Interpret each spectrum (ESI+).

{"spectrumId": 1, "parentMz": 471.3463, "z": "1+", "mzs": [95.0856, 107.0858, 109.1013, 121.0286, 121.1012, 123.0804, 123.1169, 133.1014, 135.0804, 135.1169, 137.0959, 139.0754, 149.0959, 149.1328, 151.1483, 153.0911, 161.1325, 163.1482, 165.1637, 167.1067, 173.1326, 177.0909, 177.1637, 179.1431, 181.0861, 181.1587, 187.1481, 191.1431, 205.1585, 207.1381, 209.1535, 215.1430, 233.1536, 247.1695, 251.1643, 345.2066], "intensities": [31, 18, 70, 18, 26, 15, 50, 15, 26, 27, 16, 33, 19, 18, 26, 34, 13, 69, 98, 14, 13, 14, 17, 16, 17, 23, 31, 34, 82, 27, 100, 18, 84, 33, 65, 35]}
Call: C30H47O4+; most likely C30H46O4 as [M+H]+. No structure assigned. (p = 0.81). It comes off at 30.9 min.
Fragment ions: 345.2066 C21H29O4+ (C9H18 lost) | 251.1643 C15H23O3+ | 247.1695 C16H23O2+ | 233.1536 C15H21O2+ | 215.1430 C15H19O+ | 209.1535 C13H21O2+ | 207.1381 C13H19O2+ | 205.1585 C14H21O+ | 191.1431 C13H19O+ | 187.1481 C14H19+ | 181.1587 C12H21O+ | 181.0861 C10H13O3+ | 179.1431 C12H19O+ | 177.1637 C13H21+ | 177.0909 C11H13O2+ | 173.1326 C13H17+ | 167.1067 C10H15O2+ | 165.1637 C12H21+ | 163.1482 C12H19+ | 161.1325 C12H17+ | 153.0911 C9H13O2+ | 151.1483 C11H19+ | 149.1328 C11H17+ | 149.0959 C10H13O+ | 139.0754 C8H11O2+ | 137.0959 C9H13O+ | 135.1169 C10H15+ | 135.0804 C9H11O+ | 133.1014 C10H13+ | 123.1169 C9H15+ | 123.0804 C8H11O+ | 121.1012 C9H13+ | 121.0286 C7H5O2+ | 109.1013 C8H13+ | 107.0858 C8H11+ | 95.0856 C7H11+

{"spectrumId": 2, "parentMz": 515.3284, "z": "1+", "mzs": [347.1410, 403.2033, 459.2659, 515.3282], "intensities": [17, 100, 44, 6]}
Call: C31H48O4P+; most likely C31H47O4P as [M+H]+. No structure assigned. (p = 0.85). It comes off at 30.9 min.
Fragment ions: 515.3282 C31H48O4P+ (precursor) | 459.2659 C27H40O4P+ (C4H8 lost) | 403.2033 C23H32O4P+ (C8H16 lost) | 347.1410 C19H24O4P+ (C12H24 lost)

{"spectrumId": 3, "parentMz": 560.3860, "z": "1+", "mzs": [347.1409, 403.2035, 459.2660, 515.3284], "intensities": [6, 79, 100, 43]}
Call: Mass differences fit C2H7N to 515.3284. Formula candidates: C33H55NO4P+ 0.56. If right, neutral C33H54NO4P, [M+H]+. If C33H55NO4P+: main product ions: 515.3284 C31H48O4P+, 459.2660 C27H40O4P+, 403.2035 C23H32O4P+, 347.1409 C19H24O4P+. It comes off at 31.2 min.

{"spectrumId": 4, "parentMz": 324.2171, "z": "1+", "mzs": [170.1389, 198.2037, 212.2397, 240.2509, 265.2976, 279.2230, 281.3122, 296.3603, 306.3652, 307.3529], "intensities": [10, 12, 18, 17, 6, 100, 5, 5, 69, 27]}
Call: Best ion formula, uncertain: C18H30NO4+. This scan alone may not settle the call. It comes off at 30.6 min.

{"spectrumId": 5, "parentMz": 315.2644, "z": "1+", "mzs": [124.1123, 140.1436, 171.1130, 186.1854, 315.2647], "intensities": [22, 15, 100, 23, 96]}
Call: Formula candidates: C17H35N2O3+ 0.68. If right, neutral C17H34N2O3, [M+H]+. If C17H35N2O3+: main product ions: 186.1854 C11H24NO+, 171.1130 C8H15N2O2+, 140.1436 C9H18N+, 124.1123 C8H14N+. It comes off at 31.4 min.

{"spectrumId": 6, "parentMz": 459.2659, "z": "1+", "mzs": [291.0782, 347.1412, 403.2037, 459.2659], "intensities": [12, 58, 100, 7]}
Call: Best ion formula, uncertain: C27H40O4P+. (p = 0.54). It comes off at 31.1 min.
Fragment ions: 459.2659 C27H40O4P+ (precursor) | 403.2037 C23H32O4P+ (C4H8 lost) | 347.1412 C19H24O4P+ (C8H16 lost) | 291.0782 C15H16O4P+ (C12H24 lost)

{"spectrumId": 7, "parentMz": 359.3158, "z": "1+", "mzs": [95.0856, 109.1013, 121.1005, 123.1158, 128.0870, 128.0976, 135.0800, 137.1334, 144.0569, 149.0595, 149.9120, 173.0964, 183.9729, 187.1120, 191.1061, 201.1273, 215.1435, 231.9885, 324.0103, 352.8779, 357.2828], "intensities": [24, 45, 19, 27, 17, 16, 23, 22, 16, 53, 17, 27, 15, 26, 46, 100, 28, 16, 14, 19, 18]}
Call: Ion formula C21H43O4+; adduct and structure open. It comes off at 30.5 min.

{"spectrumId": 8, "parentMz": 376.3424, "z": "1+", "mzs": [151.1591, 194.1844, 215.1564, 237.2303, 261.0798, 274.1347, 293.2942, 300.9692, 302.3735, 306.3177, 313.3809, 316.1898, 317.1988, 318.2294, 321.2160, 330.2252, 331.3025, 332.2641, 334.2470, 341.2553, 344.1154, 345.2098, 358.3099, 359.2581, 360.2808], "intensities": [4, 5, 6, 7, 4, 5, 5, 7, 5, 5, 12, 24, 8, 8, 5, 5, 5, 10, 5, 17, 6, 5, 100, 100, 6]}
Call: Best ion formula, uncertain: C21H46NO4+. Another ion of the same compound would help confirm this. It comes off at 30.5 min.

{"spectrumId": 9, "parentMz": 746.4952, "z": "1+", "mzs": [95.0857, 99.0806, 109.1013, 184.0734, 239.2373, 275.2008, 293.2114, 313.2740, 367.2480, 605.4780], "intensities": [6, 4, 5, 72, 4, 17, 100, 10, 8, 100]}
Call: Best ion formula, uncertain: C39H73NO10P+. Class: Glycerophospholipids. (p = 0.80). It comes off at 30.7 min.
Fragment ions: 605.4780 C37H65O6+ (C2H8NO4P lost) | 367.2480 C21H35O5+ | 313.2740 C19H37O3+ | 293.2114 C18H29O3+ | 275.2008 C18H27O2+ | 239.2373 C16H31O+ | 184.0734 C5H15NO4P+ | 109.1013 C8H13+ | 99.0806 C6H11O+ | 95.0857 C7H11+

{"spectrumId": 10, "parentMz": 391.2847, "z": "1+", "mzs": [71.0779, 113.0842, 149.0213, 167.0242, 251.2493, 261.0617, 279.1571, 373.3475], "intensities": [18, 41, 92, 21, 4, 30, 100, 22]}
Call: Best ion formula, uncertain: C24H39O4+. Much of the strong signal is not assigned to this ion. It comes off at 30.4 min.

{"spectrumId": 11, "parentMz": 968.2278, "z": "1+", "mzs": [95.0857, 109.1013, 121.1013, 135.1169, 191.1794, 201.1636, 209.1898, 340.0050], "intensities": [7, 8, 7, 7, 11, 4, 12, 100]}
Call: By mass alone: 135.1169 C10H15+, 121.1013 C9H13+, 109.1013 C8H13+, 95.0857 C7H11+. It comes off at 31.1 min.

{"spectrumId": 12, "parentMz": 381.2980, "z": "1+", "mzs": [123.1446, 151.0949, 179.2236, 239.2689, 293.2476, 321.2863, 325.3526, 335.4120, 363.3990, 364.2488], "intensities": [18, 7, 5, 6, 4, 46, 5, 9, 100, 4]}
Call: Ion formula C21H42NaO4+; adduct and structure open. Another ion of the same compound would help confirm this. It comes off at 30.4 min.

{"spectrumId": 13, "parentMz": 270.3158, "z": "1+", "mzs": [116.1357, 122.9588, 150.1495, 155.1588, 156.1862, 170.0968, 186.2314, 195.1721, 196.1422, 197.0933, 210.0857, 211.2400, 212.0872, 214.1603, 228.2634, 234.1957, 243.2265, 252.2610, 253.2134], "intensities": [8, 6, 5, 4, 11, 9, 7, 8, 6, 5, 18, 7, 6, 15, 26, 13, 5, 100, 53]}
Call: Best ion formula, uncertain: C18H40N+. Much of the strong signal is not assigned to this ion. It comes off at 30.7 min.

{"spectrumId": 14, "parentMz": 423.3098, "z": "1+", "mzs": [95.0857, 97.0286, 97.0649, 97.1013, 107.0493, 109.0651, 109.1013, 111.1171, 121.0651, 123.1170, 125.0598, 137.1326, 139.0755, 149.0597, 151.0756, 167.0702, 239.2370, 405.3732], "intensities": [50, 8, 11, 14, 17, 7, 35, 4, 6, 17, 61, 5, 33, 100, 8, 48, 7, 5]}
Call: Best ion formula, uncertain: C25H43O5+. (p = 0.70). It comes off at 31.2 min.
Fragment ions: 239.2370 C16H31O+ (C9H12O4 lost) | 167.0702 C9H11O3+ | 151.0756 C9H11O2+ | 149.0597 C9H9O2+ | 139.0755 C8H11O2+ | 137.1326 C10H17+ | 125.0598 C7H9O2+ | 123.1170 C9H15+ | 121.0651 C8H9O+ | 111.1171 C8H15+ | 109.1013 C8H13+ | 109.0651 C7H9O+ | 107.0493 C7H7O+ | 97.1013 C7H13+ | 97.0649 C6H9O+ | 97.0286 C5H5O2+ | 95.0857 C7H11+

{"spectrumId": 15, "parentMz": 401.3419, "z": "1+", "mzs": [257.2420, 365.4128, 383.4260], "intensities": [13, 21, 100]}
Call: Ion formula C27H45O2+; adduct and structure open. This scan alone may not settle the call. Much of the strong signal is not assigned to this ion. It comes off at 30.7 min.

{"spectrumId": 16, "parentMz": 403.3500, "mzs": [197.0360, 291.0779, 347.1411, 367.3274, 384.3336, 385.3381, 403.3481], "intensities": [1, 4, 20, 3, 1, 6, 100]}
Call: Mass differences fit H2O to 385.3381, 2 H2O to 367.3274. It comes off at 31.0 min.

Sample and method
Organism: Mus musculus; MERS coronavirus
Mass spectrometer: LTQ Orbitrap Velos
Study design: Lipidomics of lungs from hDPP4 transgenic mice infected with mouse-adapted icMERS-CoV at two doses, compared with mock-infected controls, sampled on days 2, 4 and 7. The study is part of a multi-omics compendium of host responses to viral infection.
Time: day 2
Strain: C57BL/6J-hDPP4
Treatment: icMERS-CoV MA1 infection, 5x10^4 pfu
Material: lung
Dose: 5x10^4 pfu
Method: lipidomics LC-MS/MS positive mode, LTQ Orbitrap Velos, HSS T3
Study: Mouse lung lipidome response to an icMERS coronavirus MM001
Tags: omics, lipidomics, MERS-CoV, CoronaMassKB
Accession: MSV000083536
